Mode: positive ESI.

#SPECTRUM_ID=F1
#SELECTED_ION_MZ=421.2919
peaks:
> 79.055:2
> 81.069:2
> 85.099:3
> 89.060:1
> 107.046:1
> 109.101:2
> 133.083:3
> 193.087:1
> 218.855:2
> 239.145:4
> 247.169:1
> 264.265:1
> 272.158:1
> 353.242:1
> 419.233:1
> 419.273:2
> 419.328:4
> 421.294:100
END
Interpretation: Low-mass fragments fit 109.101 C8H13+, 89.060 C4H9O2+. Commonly read as 89.060 (polyethylene glycol unit), though other structures fit. RT 11.8 min.

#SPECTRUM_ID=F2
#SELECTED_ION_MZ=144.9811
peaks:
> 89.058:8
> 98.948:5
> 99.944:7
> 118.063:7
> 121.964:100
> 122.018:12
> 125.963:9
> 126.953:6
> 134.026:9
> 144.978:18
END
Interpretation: Best ion formula, uncertain: C2H7ClO3P+. This scan alone may not settle the call. Some main peaks are unassigned, so the spectrum may be mixed. RT 11.2 min.

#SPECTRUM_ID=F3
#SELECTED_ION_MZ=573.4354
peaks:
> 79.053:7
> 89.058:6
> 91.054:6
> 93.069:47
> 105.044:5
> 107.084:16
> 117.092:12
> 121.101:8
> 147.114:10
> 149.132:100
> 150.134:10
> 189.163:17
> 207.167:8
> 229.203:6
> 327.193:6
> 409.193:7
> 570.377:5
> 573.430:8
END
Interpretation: Best ion formula, uncertain: C32H61O8+. Estimated probability 0.76. RT 11.9 min.
Assigned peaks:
  79.053 = C6H7+
  91.054 = C7H7+
  93.069 = C7H9+
  107.084 = C8H11+
  117.092 = C6H13O2+
  121.101 = C9H13+
  149.132 = C11H17+
  189.163 = C14H21+
  573.430 = C32H61O8+ precursor

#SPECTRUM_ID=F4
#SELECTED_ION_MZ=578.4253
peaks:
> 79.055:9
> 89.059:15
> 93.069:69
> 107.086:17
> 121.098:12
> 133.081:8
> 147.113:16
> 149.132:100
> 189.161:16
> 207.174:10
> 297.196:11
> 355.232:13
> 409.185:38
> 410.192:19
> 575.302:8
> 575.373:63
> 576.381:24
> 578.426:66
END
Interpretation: Low-mass fragments fit 149.132 C11H17+, 107.086 C8H11+, 89.059 C4H9O2+, 79.055 C6H7+. RT 11.7 min.

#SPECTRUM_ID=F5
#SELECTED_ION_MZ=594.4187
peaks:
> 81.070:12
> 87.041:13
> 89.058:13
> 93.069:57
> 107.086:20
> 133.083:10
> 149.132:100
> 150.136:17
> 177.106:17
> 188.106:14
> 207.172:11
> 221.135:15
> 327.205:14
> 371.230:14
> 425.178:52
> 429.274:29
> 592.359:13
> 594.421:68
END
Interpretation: Low-mass fragments fit 149.132 C11H17+, 107.086 C8H11+, 81.070 C6H9+. RT 11.6 min.

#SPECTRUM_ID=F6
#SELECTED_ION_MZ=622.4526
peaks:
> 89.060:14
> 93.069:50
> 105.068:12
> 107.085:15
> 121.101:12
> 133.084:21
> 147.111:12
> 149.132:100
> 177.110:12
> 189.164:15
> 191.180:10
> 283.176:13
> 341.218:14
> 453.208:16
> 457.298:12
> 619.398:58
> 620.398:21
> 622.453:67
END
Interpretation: Low-mass fragments fit 149.132 C11H17+, 121.101 C9H13+, 107.085 C8H11+, 93.069 C7H9+, 89.060 C4H9O2+. RT 11.6 min.

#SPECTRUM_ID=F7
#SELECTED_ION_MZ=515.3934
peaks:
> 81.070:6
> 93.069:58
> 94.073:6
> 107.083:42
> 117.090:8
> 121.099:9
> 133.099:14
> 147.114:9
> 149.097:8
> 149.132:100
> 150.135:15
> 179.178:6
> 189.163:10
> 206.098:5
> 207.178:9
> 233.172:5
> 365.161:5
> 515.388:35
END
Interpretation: Low-mass fragments fit 149.132 C11H17+, 149.097 C10H13O+, 81.070 C6H9+. RT 11.9 min.

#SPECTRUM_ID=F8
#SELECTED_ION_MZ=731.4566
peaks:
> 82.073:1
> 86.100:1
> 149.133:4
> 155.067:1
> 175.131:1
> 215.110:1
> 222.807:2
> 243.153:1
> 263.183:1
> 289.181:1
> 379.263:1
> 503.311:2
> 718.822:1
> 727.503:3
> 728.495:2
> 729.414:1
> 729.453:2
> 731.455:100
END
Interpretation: Low-mass fragments fit 149.133 C11H17+. RT 11.5 min.

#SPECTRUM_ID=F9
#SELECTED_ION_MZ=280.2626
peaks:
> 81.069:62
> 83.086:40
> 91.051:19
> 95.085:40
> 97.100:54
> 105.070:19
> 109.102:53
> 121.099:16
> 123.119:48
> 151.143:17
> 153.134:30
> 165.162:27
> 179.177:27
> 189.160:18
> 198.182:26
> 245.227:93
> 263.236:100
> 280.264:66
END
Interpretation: Ion formula C18H34NO+; adduct and structure open. RT 11.9 min.

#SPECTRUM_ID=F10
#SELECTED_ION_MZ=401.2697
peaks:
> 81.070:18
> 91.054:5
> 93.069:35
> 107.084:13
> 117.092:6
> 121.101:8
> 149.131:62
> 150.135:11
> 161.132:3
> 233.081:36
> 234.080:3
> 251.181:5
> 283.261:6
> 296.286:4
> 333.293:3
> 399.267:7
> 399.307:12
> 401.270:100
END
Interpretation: Best ion formula, uncertain: C25H37O4+. Estimated probability 0.63. RT 11.8 min.
Assigned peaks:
  81.070 = C6H9+
  91.054 = C7H7+
  93.069 = C7H9+
  121.101 = C9H13+
  149.131 = C11H17+
  161.132 = C12H17+
  233.081 = C13H13O4+
  401.270 = C25H37O4+ precursor

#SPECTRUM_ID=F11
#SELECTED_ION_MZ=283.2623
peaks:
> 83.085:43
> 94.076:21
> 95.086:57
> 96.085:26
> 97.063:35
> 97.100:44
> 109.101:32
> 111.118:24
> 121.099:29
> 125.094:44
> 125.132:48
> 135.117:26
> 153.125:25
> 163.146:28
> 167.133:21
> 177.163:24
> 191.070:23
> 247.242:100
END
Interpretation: Ion formula C18H35O2+; adduct and structure open. RT 11.8 min.

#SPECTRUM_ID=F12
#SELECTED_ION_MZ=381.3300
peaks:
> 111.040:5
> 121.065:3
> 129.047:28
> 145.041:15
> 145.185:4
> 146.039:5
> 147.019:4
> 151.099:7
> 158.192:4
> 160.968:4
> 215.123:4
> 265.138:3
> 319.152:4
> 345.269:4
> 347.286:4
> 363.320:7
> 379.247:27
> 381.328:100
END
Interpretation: Neutral losses: H2O to 363.320. Low-mass fragments fit 121.065 C8H9O+. RT 9.1 min.

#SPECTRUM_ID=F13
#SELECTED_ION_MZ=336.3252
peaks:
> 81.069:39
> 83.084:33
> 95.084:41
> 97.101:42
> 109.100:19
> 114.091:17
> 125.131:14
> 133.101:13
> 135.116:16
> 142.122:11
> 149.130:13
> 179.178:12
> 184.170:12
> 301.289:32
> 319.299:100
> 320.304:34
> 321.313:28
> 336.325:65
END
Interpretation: Likely formula C22H41NO ([M+H]+, ion C22H42NO+). Estimated probability 0.89. RT 11.8 min.
Assigned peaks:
  81.069 = C6H9+
  97.101 = C7H13+
  109.100 = C8H13+
  114.091 = C6H12NO+
  133.101 = C10H13+
  135.116 = C10H15+
  142.122 = C8H16NO+
  184.170 = C11H22NO+
  301.289 = C22H37+ (loss of H2O + NH3)
  319.299 = C22H39O+ (loss of NH3)
  336.325 = C22H42NO+ precursor

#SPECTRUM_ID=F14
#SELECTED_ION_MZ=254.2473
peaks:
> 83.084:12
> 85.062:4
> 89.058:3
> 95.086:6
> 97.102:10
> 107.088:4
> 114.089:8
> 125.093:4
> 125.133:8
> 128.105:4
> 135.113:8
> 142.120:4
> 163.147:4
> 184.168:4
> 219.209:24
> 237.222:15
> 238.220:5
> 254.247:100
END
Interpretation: Ion formula C16H32NO+; adduct and structure open. RT 11.8 min.

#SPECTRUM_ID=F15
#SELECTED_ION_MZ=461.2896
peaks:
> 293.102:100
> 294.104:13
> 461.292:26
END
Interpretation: Formula candidates: C27H41O6+, score 0.35. RT 11.5 min.

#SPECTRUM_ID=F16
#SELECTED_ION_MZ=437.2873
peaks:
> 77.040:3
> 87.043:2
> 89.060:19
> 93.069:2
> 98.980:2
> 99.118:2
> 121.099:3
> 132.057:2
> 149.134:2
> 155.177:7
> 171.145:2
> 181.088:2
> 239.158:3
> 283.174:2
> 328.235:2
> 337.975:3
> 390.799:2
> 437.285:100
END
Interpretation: Low-mass fragments fit 93.069 C7H9+, 89.060 C4H9O2+, 87.043 C4H7O2+. Commonly read as 89.060 (polyethylene glycol unit), though other structures fit. RT 11.7 min.

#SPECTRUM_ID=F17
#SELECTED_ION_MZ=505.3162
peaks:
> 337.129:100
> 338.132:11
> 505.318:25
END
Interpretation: Formula candidates: C29H45O7+, score 0.24. RT 11.5 min.

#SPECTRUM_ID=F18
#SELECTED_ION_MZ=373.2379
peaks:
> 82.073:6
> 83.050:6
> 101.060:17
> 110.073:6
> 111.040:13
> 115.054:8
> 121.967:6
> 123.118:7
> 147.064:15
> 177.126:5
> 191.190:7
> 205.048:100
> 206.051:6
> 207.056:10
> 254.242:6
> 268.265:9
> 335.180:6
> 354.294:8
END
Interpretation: Likely formula C23H32O4 ([M+H]+, ion C23H33O4+). Estimated probability 0.73. RT 11.5 min.
Assigned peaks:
  83.050 = C5H7O+
  101.060 = C5H9O2+
  115.054 = C9H7+
  147.064 = C6H11O4+
  177.126 = C12H17O+
  205.048 = C11H9O4+

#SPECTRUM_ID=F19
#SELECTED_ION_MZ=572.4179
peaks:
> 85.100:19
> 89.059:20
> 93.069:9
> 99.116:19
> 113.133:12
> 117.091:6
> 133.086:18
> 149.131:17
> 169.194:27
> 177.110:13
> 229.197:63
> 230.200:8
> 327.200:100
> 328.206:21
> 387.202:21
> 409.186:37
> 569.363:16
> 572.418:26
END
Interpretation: Low-mass fragments fit 169.194 C12H25+, 133.086 C6H13O3+, 117.091 C6H13O2+, 113.133 C8H17+, 99.116 C7H15+, 93.069 C7H9+, 89.059 C4H9O2+. Commonly read as 133.086 (polyethylene glycol unit), 89.059 (polyethylene glycol unit), though other structures fit. RT 11.7 min.

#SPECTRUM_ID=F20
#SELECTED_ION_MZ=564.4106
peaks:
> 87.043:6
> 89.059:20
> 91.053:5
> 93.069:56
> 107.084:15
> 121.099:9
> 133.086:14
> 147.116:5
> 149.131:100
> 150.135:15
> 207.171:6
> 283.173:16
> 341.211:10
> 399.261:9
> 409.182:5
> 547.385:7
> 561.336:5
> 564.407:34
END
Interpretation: Low-mass fragments fit 147.116 C11H15+, 133.086 C6H13O3+, 93.069 C7H9+, 89.059 C4H9O2+, 87.043 C4H7O2+. Commonly read as 89.059 (polyethylene glycol unit), though other structures fit. RT 11.6 min.

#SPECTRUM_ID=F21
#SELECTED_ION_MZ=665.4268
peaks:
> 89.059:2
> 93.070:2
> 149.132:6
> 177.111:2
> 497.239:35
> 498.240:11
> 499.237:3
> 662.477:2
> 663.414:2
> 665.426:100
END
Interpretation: Low-mass fragments fit 149.132 C11H17+, 89.059 C4H9O2+. RT 11.7 min.

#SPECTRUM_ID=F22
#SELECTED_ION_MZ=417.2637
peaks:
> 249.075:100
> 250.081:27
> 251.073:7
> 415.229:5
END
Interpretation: Best ion formula, uncertain: C25H37O5+. Estimated probability 0.73. RT 11.5 min.
Assigned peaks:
  249.075 = C13H13O5+

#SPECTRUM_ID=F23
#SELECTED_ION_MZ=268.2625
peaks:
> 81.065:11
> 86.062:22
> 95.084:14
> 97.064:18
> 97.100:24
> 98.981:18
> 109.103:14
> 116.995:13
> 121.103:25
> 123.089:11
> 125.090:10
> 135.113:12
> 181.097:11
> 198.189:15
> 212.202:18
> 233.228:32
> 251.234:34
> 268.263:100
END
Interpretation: Not annotated. RT 11.9 min.

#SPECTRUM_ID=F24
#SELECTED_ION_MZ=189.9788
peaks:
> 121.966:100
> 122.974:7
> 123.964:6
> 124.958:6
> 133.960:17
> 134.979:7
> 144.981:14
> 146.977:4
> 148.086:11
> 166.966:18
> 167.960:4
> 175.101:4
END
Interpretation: Likely inorganic or metal-containing ion. Estimated probability 0.80. RT 10.1 min.

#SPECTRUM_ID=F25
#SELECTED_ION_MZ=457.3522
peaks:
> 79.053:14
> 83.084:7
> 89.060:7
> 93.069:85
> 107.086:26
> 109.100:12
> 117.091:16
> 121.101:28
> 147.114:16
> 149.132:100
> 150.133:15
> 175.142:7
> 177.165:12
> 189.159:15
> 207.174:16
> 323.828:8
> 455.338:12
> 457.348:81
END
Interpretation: Low-mass fragments fit 149.132 C11H17+, 121.101 C9H13+, 107.086 C8H11+, 89.060 C4H9O2+. RT 11.8 min.

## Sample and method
MS platform: maXis
Sample: run type: blank
Data set: AMG 500 09202016
